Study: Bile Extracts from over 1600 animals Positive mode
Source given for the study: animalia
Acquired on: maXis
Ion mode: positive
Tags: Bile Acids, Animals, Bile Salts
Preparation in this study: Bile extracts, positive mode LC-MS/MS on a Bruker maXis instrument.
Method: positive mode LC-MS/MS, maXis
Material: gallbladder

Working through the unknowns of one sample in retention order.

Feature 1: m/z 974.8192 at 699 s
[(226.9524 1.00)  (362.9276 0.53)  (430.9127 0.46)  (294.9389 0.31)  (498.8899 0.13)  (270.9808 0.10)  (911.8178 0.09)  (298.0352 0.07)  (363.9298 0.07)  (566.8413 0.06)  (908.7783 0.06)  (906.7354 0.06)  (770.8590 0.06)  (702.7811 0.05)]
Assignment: Reads as salt cluster ion (C14H14O28Na15+). (p = 0.67)

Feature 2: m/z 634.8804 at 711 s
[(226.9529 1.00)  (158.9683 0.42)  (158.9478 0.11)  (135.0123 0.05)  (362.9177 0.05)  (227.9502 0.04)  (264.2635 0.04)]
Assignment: Reads as inorganic or metal-containing ion. (p = 0.80)

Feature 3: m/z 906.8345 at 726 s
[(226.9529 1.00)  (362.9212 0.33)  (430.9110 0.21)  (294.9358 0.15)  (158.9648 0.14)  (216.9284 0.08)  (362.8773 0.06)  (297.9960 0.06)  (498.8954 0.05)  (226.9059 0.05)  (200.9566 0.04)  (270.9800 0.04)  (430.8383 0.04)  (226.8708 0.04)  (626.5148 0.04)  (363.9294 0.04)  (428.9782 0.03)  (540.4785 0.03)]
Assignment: Reads as salt cluster ion (C13H9O22F6Na12+). This scan alone may not settle the call. (p = 0.77)

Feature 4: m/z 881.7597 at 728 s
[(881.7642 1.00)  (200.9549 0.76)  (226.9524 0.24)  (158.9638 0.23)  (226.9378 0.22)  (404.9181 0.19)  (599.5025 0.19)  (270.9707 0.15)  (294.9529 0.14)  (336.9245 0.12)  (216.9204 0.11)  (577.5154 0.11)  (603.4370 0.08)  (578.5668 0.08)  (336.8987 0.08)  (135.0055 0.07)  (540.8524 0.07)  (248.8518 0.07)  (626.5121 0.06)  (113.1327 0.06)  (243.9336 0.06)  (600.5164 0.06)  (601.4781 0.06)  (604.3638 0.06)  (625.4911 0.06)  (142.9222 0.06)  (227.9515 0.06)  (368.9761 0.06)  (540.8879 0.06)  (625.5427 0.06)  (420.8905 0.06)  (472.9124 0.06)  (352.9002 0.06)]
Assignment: Ion formula probably C57H101O6+. Some main peaks are unassigned, so the spectrum may be mixed.

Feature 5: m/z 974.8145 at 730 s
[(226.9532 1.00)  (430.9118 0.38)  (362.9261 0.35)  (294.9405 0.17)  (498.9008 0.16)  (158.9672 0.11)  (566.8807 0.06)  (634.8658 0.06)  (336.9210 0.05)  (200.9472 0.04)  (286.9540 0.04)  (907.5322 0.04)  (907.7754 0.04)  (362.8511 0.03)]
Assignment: Ion formula probably C63H108NO6+. This scan alone may not settle the call. Some main peaks are unassigned, so the spectrum may be mixed.

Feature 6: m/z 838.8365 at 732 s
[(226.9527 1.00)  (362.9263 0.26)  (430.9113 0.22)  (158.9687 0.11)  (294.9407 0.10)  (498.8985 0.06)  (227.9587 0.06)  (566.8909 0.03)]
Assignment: Reads as salt cluster ion (C12H8O20F6Na11+). (p = 0.89)

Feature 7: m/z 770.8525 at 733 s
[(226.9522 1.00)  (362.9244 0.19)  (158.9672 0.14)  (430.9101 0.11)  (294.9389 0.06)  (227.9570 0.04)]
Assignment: Reads as salt cluster ion (C11H7O18F6Na10+). This scan alone may not settle the call. (p = 0.88)

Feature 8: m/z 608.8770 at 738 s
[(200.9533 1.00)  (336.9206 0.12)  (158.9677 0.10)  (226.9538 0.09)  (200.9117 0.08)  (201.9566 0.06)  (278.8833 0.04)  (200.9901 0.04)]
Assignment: Reads as inorganic or metal-containing ion. (p = 0.80)
